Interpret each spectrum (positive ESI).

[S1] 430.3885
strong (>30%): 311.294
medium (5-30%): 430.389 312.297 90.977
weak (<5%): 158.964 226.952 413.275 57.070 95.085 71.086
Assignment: Tentatively bis(2-hydroxyethyl)-methyl-(2-octadecanoyloxyethyl)azanium, CCCCCCCCCCCCCCCCCC(=O)OCC[N+](C)(CCO)CCO or a related isomer (C25H52NO4, [M]+). (p = 0.60). RT = 155 s.
Chance of each structure: bis(2-hydroxyethyl)-methyl-(2-octadecanoyloxyethyl)azanium, CCCCCCCCCCCCCCCCCC(=O)OCC[N+](C)(CCO)CCO as [M]+, p=0.60; 2-(2-prop-2-enoxyethoxy)ethyl octadecanoate, C=CCOCCOCCOC(=O)CCCCCCCCCCCCCCCCC as [M+NH4]+, p=0.04; 2-[2-[2-(methylamino)ethoxy]ethoxy]ethyl octadecanoate, CCCCCCCCCCCCCCCCCC(=O)OCCOCCOCCNC as [M+H]+, p=0.03; something else, p=0.33
Peaks: 430.389 C25H52NO4+ precursor; 311.294 C20H39O2+ (C5H13NO2 lost)

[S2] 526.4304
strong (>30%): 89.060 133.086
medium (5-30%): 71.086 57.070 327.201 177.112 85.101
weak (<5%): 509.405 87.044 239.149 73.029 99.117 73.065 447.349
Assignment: Tentatively CCCCCCCCCCCCCOCCOCCOCCOCCOCCOCCOCCO or a related isomer (C27H56O8, [M+NH4]+). Likely class: Organooxygen compounds. (p = 0.70). RT = 162 s.
Chance of each structure for C27H56O8 [M+NH4]+: CCCCCCCCCCCCCOCCOCCOCCOCCOCCOCCOCCO, p=0.70; CC(C)CCCCCCCCCCOCCOCCOCCOCCOCCOCCOCCO, p=0.04; something else, p=0.26
Peaks: 509.405 C27H57O8+ (NH3 lost); 327.201 C14H31O8+ (C13H29N lost); 87.044 C4H7O2+; 85.101 C6H13+; 71.086 C5H11+; 57.070 C4H9+

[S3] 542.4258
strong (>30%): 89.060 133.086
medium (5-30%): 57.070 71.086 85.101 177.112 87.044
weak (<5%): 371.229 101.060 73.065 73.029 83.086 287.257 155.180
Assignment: Tentatively CCCCCCCCCCCOCCOCCOCCOCCOCCOCCOCCOCCO or a related isomer (C27H56O9, [M+NH4]+). Likely class: Organooxygen compounds. (p = 0.60). RT = 157 s.
Chance of each structure for C27H56O9 [M+NH4]+: CCCCCCCCCCCOCCOCCOCCOCCOCCOCCOCCOCCO, p=0.60; something else, p=0.40
Peaks: 371.229 C16H35O9+ (C11H25N lost); 177.112 C8H17O4+; 133.086 C6H13O3+; 89.060 C4H9O2+; 87.044 C4H7O2+; 85.101 C6H13+; 71.086 C5H11+; 57.070 C4H9+

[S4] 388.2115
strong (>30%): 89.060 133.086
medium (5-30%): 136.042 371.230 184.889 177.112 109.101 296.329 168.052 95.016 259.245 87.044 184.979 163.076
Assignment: Ion formula probably C22H30NO5+. (p = 0.64). RT = 155 s.
Peaks: 163.076 C10H11O2+; 109.101 C8H13+; 87.044 C4H7O2+

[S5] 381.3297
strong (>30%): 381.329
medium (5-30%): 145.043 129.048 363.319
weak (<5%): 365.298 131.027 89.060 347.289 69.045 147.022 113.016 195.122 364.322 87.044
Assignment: Mass differences fit H2O to 363.319. RT = 156 s

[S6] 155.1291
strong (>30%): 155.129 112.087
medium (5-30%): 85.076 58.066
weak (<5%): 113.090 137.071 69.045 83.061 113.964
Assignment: Tentatively 1,3,6,8-tetrazatricyclo[4.3.1.13,8]undecane, C1CN2CN3CN1CN(C2)C3 or a related isomer (C7H14N4, [M+H]+). (p = 0.50). RT = 161 s.
Chance of each structure: 1,3,6,8-tetrazatricyclo[4.3.1.13,8]undecane, C1CN2CN3CN1CN(C2)C3 as [M+H]+, p=0.39; 2-methyl-1,3,5,7-tetrazatricyclo[3.3.1.13,7]decane, CC1N2CN3CN(C2)CN1C3 as [M+H]+, p=0.08; 1-methyl-3,5,7-triaza-1-azoniatricyclo[3.3.1.13,7]decane, C[N+]12CN3CN(CN(C3)C1)C2 as [M]+, p=0.05; something else, p=0.48
Peaks: 155.129 C7H15N4+ precursor; 112.087 C5H10N3+ (C2H5N lost); 85.076 C4H9N2+ (C3H6N2 lost); 58.066 C3H8N+ (C4H7N3 lost)

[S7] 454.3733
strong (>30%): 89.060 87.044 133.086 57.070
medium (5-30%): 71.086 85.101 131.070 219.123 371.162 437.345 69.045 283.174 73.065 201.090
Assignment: Tentatively CCCCCCCCCCCOCCOCCOCCOCCOCCOCCO or a related isomer (C23H48O7, [M+NH4]+). (p = 0.63). RT = 159 s.
Chance of each structure for C23H48O7 [M+NH4]+: CCCCCCCCCCCOCCOCCOCCOCCOCCOCCO, p=0.63; something else, p=0.37
Peaks: 437.345 C23H49O7+ (NH3 lost); 283.174 C12H27O7+ (C11H25N lost); 219.123 C10H19O5+; 133.086 C6H13O3+; 131.070 C6H11O3+; 89.060 C4H9O2+; 87.044 C4H7O2+; 85.101 C6H13+; 73.065 C4H9O+; 71.086 C5H11+; 57.070 C4H9+

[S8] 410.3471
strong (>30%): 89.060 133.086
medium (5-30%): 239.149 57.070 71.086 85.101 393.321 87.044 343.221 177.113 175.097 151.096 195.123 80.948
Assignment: Tentatively 2-[2-[2-[2-(2-undecoxyethoxy)ethoxy]ethoxy]ethoxy]ethanol, CCCCCCCCCCCOCCOCCOCCOCCOCCO or a related isomer (C21H44O6, [M+NH4]+). (p = 0.56). RT = 158 s.
Chance of each structure for C21H44O6 [M+NH4]+: 2-[2-[2-[2-(2-undecoxyethoxy)ethoxy]ethoxy]ethoxy]ethanol, CCCCCCCCCCCOCCOCCOCCOCCOCCO, p=0.56; CC(C)CCCCCCCCOCCOCCOCCOCCOCCO, p=0.06; CCCCCCCC(C)CCOCCOCCOCCOCCOCCO, p=0.05; CCC(C)CCCCCCCOCCOCCOCCOCCOCCO, p=0.05; something else, p=0.28
Peaks: 393.321 C21H45O6+ (NH3 lost); 239.149 C10H23O6+ (C11H25N lost); 195.123 C8H19O5+; 175.097 C8H15O4+; 151.096 C6H15O4+; 87.044 C4H7O2+; 85.101 C6H13+; 71.086 C5H11+; 57.070 C4H9+

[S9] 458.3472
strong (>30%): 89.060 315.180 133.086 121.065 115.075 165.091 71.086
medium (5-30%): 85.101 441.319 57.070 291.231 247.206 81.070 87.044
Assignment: Tentatively CCCCCCCCCc1ccc(OCCOCCOCCOCCOCCO)cc1 or a related isomer (C25H44O6, [M+NH4]+). Likely class: Benzene and substituted derivatives. (p = 0.51). RT = 159 s.
Chance of each structure for C25H44O6 [M+NH4]+: CCCCCCC(C)(C)c1ccc(OCCOCCOCCOCCOCCO)cc1, p=0.28; CCCCCCCCCc1ccc(OCCOCCOCCOCCOCCO)cc1, p=0.14; something else, p=0.58
Peaks: 441.319 C25H45O6+ (NH3 lost); 315.180 C16H27O6+ (C9H21N lost); 247.206 C17H27O+; 165.091 C10H13O2+; 121.065 C8H9O+; 115.075 C6H11O2+; 87.044 C4H7O2+; 85.101 C6H13+; 81.070 C6H9+; 71.086 C5H11+; 57.070 C4H9+

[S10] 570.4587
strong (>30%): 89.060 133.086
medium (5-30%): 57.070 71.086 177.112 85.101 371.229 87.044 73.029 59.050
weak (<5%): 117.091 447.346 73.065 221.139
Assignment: Tentatively CCCCCCCCCCCCCOCCOCCOCCOCCOCCOCCOCCOCCO or a related isomer (C29H60O9, [M+NH4]+). Likely class: Organooxygen compounds. (p = 0.54). RT = 162 s.
Chance of each structure for C29H60O9 [M+NH4]+: CCCCCCCCCCCCCOCCOCCOCCOCCOCCOCCOCCOCCO, p=0.54; CC(C)CCCCCCCCCCOCCOCCOCCOCCOCCOCCOCCOCCO, p=0.05; CCCCCCCCCCCC(C)OCCOCCOCCOCCOCCOCCOCCOCCO, p=0.04; something else, p=0.37
Peaks: 371.229 C16H35O9+ (C13H29N lost); 177.112 C8H17O4+; 133.086 C6H13O3+; 117.091 C6H13O2+; 89.060 C4H9O2+; 87.044 C4H7O2+; 85.101 C6H13+; 73.029 C3H5O2+; 71.086 C5H11+; 59.050 C3H7O+; 57.070 C4H9+

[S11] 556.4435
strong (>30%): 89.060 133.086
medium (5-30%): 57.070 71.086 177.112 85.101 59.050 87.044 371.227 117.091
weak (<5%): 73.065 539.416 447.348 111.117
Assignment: Likely Octaethylene glycol monododecyl ether, CCCCCCCCCCCCOCCOCCOCCOCCOCCOCCOCCOCCO or a close isomer (C28H58O9, [M+NH4]+). Likely class: Organooxygen compounds. (p = 0.74). RT = 159 s.
Chance of each structure for C28H58O9 [M+NH4]+: Octaethylene glycol monododecyl ether, CCCCCCCCCCCCOCCOCCOCCOCCOCCOCCOCCOCCO, p=0.74; something else, p=0.26
Peaks: 371.227 C16H35O9+ (C12H27N lost); 177.112 C8H17O4+; 133.086 C6H13O3+; 117.091 C6H13O2+; 89.060 C4H9O2+; 87.044 C4H7O2+; 85.101 C6H13+; 73.065 C4H9O+; 71.086 C5H11+; 59.050 C3H7O+; 57.070 C4H9+

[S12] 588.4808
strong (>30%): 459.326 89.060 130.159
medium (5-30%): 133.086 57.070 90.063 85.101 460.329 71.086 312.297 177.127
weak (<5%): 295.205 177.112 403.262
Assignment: Unassigned. RT = 156 s

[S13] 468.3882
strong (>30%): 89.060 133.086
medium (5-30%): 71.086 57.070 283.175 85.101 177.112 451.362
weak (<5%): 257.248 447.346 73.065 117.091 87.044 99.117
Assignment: Tentatively Hexaethylene glycol monododecyl ether, CCCCCCCCCCCCOCCOCCOCCOCCOCCOCCO or a related isomer (C24H50O7, [M+NH4]+). Likely class: Organooxygen compounds. (p = 0.57). RT = 159 s.
Chance of each structure for C24H50O7 [M+NH4]+: Hexaethylene glycol monododecyl ether, CCCCCCCCCCCCOCCOCCOCCOCCOCCOCCO, p=0.57; something else, p=0.43
Peaks: 451.362 C24H51O7+ (NH3 lost); 283.175 C12H27O7+ (C12H27N lost); 257.248 C16H33O2+; 85.101 C6H13+; 71.086 C5H11+; 57.070 C4H9+

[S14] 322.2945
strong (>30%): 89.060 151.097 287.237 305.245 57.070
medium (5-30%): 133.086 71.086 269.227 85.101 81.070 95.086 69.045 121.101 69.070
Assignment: Tentatively 2-[2-(2-undecoxyethoxy)ethoxy]ethanol, CCCCCCCCCCCOCCOCCOCCO or a related isomer (C17H36O4, [M+NH4]+). Likely class: Organooxygen compounds. This scan alone may not settle the call. (p = 0.66). RT = 158 s.
Chance of each structure for C17H36O4 [M+NH4]+: 2-[2-(2-undecoxyethoxy)ethoxy]ethanol, CCCCCCCCCCCOCCOCCOCCO, p=0.66; something else, p=0.34
Peaks: 151.097 C6H15O4+ (C11H25N lost); 121.101 C9H13+; 95.086 C7H11+; 85.101 C6H13+; 81.070 C6H9+; 71.086 C5H11+; 69.070 C5H9+; 57.070 C4H9+

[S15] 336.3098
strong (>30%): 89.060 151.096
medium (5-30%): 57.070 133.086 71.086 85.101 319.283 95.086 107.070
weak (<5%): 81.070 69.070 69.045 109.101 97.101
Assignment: Likely Triethylene Glycol Monododecyl Ether, CCCCCCCCCCCCOCCOCCOCCO or a close isomer (C18H38O4, [M+NH4]+). Likely class: Organooxygen compounds. (p = 0.79). RT = 160 s.
Chance of each structure for C18H38O4 [M+NH4]+: Triethylene Glycol Monododecyl Ether, CCCCCCCCCCCCOCCOCCOCCO, p=0.79; 2-[2-[2-(10-methylundecoxy)ethoxy]ethoxy]ethanol, CC(C)CCCCCCCCCOCCOCCOCCO, p=0.03; something else, p=0.18
Peaks: 319.283 C18H39O4+ (NH3 lost); 151.096 C6H15O4+ (C12H27N lost); 109.101 C8H13+; 107.070 C4H11O3+; 97.101 C7H13+; 95.086 C7H11+; 85.101 C6H13+; 81.070 C6H9+; 71.086 C5H11+; 69.070 C5H9+; 57.070 C4H9+

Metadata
MS platform: Q Exactive
Run type: blank
Title: SEED - Fpr1
Repository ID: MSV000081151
